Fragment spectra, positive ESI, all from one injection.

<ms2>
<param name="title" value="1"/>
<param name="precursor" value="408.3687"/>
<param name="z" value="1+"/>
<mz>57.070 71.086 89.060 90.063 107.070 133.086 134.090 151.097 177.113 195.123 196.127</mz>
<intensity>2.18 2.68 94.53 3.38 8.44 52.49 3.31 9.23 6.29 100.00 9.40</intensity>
<label>"" "" "" "" "C4H11O3+" "" "" "C6H15O4+" "" "C8H19O5+" ""</label>
</ms2>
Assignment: [M+NH4]+ of C22H46O5; a weak lead is 2-[2-[2-(2-tetradecoxyethoxy)ethoxy]ethoxy]ethanol, CCCCCCCCCCCCCCOCCOCCOCCOCCO or something close to it. Likely class: Organooxygen compounds. tR 6.6 min.
Candidates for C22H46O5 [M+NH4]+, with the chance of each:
- 2-[2-[2-(2-tetradecoxyethoxy)ethoxy]ethoxy]ethanol, CCCCCCCCCCCCCCOCCOCCOCCOCCO: 64%
- other: 36%

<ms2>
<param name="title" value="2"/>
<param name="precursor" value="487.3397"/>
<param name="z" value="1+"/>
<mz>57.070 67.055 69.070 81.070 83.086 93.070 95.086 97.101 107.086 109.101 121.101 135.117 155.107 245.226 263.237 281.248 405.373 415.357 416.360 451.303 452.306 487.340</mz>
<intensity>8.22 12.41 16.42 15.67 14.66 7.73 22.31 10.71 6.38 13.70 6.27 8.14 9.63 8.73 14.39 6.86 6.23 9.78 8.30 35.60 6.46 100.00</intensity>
<label>"C4H9+" "C5H7+" "C5H9+" "C6H9+" "C6H11+" "C7H9+" "C7H11+" "C7H13+" "C8H11+" "C8H13+" "C9H13+" "C10H15+" "C9H15O2+" "C18H29+" "C18H31O+" "" "" "" "" "" "" "C25H52KO6+ (precursor)"</label>
</ms2>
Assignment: Ion formula probably C25H52KO6+. Another ion of the same compound would help confirm this. tR 6.4 min.

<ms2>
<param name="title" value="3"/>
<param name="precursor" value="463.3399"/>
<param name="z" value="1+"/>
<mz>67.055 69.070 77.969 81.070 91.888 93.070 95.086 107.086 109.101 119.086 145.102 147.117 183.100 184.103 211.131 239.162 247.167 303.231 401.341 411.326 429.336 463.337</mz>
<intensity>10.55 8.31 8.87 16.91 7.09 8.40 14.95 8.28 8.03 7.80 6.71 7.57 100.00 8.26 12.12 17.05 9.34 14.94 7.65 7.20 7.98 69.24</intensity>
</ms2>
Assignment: Fragments with one fitting formula: 147.117 C11H15+, 145.102 C11H13+, 119.086 C9H11+, 109.101 C8H13+, 107.086 C8H11+, 95.086 C7H11+, 93.070 C7H9+, 81.070 C6H9+, 69.070 C5H9+, 67.055 C5H7+. Ranked ion formulas (unconfirmed): C26H48NaO5+, score 0.10. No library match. tR 6.6 min.

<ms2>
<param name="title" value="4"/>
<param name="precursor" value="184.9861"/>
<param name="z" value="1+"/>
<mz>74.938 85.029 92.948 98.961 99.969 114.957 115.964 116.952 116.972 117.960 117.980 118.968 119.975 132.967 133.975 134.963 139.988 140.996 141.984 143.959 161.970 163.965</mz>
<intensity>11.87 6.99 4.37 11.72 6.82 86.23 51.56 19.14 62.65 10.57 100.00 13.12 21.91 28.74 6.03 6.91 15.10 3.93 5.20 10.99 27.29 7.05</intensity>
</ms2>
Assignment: Reads as inorganic or metal-containing ion. tR 6.5 min.

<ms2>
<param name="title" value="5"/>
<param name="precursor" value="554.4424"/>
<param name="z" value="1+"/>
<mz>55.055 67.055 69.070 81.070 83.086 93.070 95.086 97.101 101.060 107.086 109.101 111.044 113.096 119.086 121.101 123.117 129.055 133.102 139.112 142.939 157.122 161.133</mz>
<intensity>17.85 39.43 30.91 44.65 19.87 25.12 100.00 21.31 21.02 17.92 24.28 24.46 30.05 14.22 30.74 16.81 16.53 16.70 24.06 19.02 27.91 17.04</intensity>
<label>"C4H7+" "C5H7+" "C5H9+" "C6H9+" "C6H11+" "C7H9+" "C7H11+" "C7H13+" "C5H9O2+" "C8H11+" "C8H13+" "C6H7O2+" "C7H13O+" "C9H11+" "C9H13+" "C9H15+" "C6H9O3+" "C10H13+" "C9H15O+" "" "C9H17O2+" "C12H17+"</label>
</ms2>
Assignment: Ion formula probably C32H60NO6+. This spectrum alone may not be enough to confirm it. tR 6.6 min.

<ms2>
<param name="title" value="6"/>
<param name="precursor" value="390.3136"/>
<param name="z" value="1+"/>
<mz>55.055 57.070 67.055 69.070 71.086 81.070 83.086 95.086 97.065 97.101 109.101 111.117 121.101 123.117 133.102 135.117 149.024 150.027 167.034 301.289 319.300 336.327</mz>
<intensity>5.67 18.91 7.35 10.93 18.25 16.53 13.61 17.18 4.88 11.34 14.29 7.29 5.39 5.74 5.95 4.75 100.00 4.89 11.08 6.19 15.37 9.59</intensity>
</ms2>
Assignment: Fragments with one fitting formula: 133.102 C10H13+, 123.117 C9H15+, 121.101 C9H13+, 111.117 C8H15+, 109.101 C8H13+, 97.101 C7H13+, 95.086 C7H11+, 83.086 C6H11+, 81.070 C6H9+, 71.086 C5H11+, 69.070 C5H9+, 67.055 C5H7+, 57.070 C4H9+, 55.055 C4H7+. Formula: undetermined. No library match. tR 6.5 min.

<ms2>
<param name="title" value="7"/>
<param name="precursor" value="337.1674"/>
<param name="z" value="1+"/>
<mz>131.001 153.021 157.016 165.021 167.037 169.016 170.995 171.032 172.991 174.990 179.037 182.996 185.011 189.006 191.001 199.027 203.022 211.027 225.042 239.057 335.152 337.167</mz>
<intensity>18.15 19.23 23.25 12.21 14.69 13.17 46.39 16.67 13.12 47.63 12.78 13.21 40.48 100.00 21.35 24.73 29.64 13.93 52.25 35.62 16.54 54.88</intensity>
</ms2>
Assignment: Reads as metal adduct ion. tR 6.6 min.

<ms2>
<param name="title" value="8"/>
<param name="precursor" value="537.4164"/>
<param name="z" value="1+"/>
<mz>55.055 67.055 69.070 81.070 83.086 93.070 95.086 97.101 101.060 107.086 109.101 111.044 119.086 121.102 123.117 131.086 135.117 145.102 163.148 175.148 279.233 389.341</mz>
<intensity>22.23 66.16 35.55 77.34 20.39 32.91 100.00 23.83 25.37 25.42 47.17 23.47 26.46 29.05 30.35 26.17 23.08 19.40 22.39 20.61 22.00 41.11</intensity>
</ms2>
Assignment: Ranked ion formulas (unconfirmed): C32H57O6+, score 0.71. The first would be C32H56O6 as [M+H]+. If C32H57O6+: fragments: 389.341 C26H45O2+, 279.233 C18H31O2+, 175.148 C13H19+, 163.148 C12H19+, 145.102 C11H13+, 135.117 C10H15+, 131.086 C10H11+, 123.117 C9H15+, 121.102 C9H13+, 119.086 C9H11+, 111.044 C6H7O2+, 109.101 C8H13+, 107.086 C8H11+, 101.060 C5H9O2+, 97.101 C7H13+, 95.086 C7H11+, 93.070 C7H9+, 83.086 C6H11+, 81.070 C6H9+, 69.070 C5H9+, 67.055 C5H7+, 55.055 C4H7+. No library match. tR 6.4 min.

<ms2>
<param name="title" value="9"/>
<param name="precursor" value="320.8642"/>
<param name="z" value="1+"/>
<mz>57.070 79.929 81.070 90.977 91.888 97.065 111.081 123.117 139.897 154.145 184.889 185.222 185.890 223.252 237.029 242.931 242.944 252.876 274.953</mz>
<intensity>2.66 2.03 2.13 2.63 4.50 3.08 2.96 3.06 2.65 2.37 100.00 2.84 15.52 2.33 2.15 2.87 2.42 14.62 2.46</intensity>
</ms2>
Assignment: Reads as inorganic or metal-containing ion. tR 6.4 min.

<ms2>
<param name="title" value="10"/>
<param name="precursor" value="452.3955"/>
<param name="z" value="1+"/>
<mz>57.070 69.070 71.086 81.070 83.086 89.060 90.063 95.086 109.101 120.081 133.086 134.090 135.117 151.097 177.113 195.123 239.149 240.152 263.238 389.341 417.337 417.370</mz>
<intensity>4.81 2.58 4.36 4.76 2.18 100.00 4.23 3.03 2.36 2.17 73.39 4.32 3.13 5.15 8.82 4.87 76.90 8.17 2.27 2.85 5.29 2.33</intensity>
<label>"C4H9+" "" "C5H11+" "C6H9+" "" "" "" "" "" "" "" "" "" "C6H15O4+" "" "C8H19O5+" "C10H23O6+" "" "" "" "" ""</label>
</ms2>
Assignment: [M+NH4]+ of C24H50O6; probably CCCCCCCCCCCCCCOCCOCCOCCOCCOCCO or a near isomer. tR 6.5 min.
Candidates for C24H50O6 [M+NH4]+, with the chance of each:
- CCCCCCCCCCCCCCOCCOCCOCCOCCOCCO: 73%
- other: 27%

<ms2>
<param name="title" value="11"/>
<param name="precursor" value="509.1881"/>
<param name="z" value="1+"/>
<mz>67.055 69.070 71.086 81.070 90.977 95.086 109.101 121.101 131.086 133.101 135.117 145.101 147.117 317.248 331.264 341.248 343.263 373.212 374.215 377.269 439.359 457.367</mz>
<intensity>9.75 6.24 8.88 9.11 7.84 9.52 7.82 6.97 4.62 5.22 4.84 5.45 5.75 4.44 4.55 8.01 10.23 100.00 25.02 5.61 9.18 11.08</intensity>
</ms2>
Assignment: Fragments with one fitting formula: 147.117 C11H15+, 145.101 C11H13+, 133.101 C10H13+, 121.101 C9H13+, 109.101 C8H13+, 95.086 C7H11+, 81.070 C6H9+, 71.086 C5H11+, 69.070 C5H9+, 67.055 C5H7+. Formula: undetermined. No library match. tR 6.5 min.

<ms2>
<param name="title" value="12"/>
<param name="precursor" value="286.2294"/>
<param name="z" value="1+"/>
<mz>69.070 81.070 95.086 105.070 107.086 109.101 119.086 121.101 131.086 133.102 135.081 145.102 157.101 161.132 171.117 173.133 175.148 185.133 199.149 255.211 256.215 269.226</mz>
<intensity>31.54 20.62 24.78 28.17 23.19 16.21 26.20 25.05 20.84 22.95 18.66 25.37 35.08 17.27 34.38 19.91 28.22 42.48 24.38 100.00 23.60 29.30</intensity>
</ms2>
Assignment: Fragments with one fitting formula: 173.133 C13H17+, 171.117 C13H15+, 161.132 C12H17+, 157.101 C12H13+, 145.102 C11H13+, 133.102 C10H13+, 131.086 C10H11+, 121.101 C9H13+, 119.086 C9H11+, 109.101 C8H13+, 107.086 C8H11+, 105.070 C8H9+, 95.086 C7H11+, 81.070 C6H9+, 69.070 C5H9+. Formula: undetermined. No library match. tR 6.5 min.

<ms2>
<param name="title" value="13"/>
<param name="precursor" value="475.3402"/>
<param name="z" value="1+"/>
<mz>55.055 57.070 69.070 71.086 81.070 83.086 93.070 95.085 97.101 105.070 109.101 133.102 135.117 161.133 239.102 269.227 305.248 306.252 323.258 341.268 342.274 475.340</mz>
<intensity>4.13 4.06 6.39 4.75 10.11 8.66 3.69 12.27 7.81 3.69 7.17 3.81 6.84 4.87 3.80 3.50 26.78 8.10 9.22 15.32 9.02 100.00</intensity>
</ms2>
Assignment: Fragments with one fitting formula: 161.133 C12H17+, 135.117 C10H15+, 133.102 C10H13+, 109.101 C8H13+, 105.070 C8H9+, 97.101 C7H13+, 95.085 C7H11+, 93.070 C7H9+, 83.086 C6H11+, 81.070 C6H9+, 71.086 C5H11+, 69.070 C5H9+, 57.070 C4H9+, 55.055 C4H7+. Formula: undetermined. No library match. tR 6.5 min.

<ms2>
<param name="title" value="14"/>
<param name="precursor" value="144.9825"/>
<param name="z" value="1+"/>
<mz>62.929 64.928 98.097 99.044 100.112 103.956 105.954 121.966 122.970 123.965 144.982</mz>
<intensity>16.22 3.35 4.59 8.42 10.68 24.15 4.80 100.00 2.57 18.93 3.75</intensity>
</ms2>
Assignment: Reads as inorganic or metal-containing ion. tR 6.4 min.

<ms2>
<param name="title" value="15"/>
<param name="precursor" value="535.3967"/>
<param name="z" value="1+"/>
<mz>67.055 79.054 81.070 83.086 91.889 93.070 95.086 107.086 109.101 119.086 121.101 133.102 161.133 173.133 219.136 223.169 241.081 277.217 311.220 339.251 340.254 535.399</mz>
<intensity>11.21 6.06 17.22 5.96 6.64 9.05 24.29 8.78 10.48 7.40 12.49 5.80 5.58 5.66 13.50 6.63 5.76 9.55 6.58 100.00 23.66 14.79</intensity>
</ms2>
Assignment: Fragments with one fitting formula: 173.133 C13H17+, 161.133 C12H17+, 133.102 C10H13+, 121.101 C9H13+, 119.086 C9H11+, 109.101 C8H13+, 107.086 C8H11+, 95.086 C7H11+, 93.070 C7H9+, 83.086 C6H11+, 81.070 C6H9+, 79.054 C6H7+, 67.055 C5H7+. Formula: undetermined. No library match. tR 6.5 min.

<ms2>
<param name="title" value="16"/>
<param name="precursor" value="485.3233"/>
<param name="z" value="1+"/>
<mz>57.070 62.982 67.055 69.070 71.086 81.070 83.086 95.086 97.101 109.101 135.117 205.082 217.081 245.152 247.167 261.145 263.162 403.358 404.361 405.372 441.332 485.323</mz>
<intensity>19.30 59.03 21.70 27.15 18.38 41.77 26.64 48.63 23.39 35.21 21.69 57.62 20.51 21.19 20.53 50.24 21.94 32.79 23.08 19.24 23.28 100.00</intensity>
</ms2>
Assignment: Fragments with one fitting formula: 135.117 C10H15+, 109.101 C8H13+, 97.101 C7H13+, 95.086 C7H11+, 83.086 C6H11+, 81.070 C6H9+, 71.086 C5H11+, 69.070 C5H9+, 67.055 C5H7+, 57.070 C4H9+. Formula: undetermined. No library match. tR 6.6 min.

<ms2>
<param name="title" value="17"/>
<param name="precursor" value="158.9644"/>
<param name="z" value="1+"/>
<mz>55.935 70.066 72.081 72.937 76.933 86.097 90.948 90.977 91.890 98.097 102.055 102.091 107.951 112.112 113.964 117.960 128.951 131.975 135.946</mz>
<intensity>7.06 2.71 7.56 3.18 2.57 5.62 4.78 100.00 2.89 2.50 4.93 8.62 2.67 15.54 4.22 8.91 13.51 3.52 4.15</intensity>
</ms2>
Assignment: Reads as inorganic or metal-containing ion. tR 6.5 min.

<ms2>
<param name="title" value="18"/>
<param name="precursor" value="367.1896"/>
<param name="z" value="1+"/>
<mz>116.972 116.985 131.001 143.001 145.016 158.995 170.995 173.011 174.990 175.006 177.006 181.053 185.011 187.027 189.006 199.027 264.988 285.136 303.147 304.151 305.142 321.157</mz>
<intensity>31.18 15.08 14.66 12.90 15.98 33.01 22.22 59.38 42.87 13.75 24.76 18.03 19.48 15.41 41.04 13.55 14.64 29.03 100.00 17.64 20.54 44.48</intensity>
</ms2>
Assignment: Formula: undetermined. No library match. tR 6.3 min.

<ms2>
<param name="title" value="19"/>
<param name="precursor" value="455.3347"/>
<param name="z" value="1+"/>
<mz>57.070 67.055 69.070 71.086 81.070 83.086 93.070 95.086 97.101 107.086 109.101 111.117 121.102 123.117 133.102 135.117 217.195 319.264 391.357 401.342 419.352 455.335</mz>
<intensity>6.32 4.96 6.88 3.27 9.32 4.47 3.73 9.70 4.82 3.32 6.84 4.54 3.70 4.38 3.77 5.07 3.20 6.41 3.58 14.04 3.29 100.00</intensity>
<label>"C4H9+" "C5H7+" "C5H9+" "C5H11+" "C6H9+" "C6H11+" "C7H9+" "C7H11+" "C7H13+" "C8H11+" "C8H13+" "C8H15+" "C9H13+" "C9H15+" "C10H13+" "C10H15+" "C16H25+" "C21H35O2+" "" "" "" "C24H48NaO6+ (precursor)"</label>
</ms2>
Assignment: Ion formula probably C24H48NaO6+. This scan alone may not settle the call. tR 6.6 min.

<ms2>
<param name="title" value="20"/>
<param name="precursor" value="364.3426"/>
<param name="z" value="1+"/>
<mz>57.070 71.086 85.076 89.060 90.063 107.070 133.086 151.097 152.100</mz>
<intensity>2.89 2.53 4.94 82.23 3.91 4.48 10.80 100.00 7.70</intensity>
<label>"" "" "" "" "" "C4H11O3+" "" "C6H15O4+" ""</label>
</ms2>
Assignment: [M+NH4]+ of C20H42O4; a weak lead is 2-[2-(2-tetradecoxyethoxy)ethoxy]ethanol, CCCCCCCCCCCCCCOCCOCCOCCO or something close to it. tR 6.6 min.
Candidates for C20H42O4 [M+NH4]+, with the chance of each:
- 2-[2-(2-tetradecoxyethoxy)ethoxy]ethanol, CCCCCCCCCCCCCCOCCOCCOCCO: 58%
- other: 42%

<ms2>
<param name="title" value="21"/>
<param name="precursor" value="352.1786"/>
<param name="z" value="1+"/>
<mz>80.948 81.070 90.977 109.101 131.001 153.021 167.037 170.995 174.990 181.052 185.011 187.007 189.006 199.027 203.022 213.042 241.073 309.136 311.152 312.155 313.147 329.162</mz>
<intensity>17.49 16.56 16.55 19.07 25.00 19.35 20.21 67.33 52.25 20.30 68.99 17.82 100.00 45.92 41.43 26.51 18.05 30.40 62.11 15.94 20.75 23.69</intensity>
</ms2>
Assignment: Reads as metal adduct ion. tR 6.5 min.

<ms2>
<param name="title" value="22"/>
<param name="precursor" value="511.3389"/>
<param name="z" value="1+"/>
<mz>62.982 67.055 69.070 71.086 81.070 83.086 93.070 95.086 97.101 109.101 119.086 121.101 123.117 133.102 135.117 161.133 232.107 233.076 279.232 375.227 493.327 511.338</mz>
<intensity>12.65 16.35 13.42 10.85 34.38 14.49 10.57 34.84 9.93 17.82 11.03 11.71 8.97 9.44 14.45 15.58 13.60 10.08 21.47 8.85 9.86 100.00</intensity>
<label>"" "C5H7+" "C5H9+" "C5H11+" "C6H9+" "C6H11+" "C7H9+" "C7H11+" "C7H13+" "C8H13+" "C9H11+" "C9H13+" "C9H15+" "C10H13+" "C10H15+" "C12H17+" "C12H17NaO3+•" "" "C18H31O2+" "" "" "C30H48NaO5+ (precursor)"</label>
</ms2>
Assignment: Ion formula probably C30H48NaO5+. Another ion of the same compound would help confirm this. tR 6.6 min.

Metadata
Source: Homo sapiens
MS platform: Q Exactive
Study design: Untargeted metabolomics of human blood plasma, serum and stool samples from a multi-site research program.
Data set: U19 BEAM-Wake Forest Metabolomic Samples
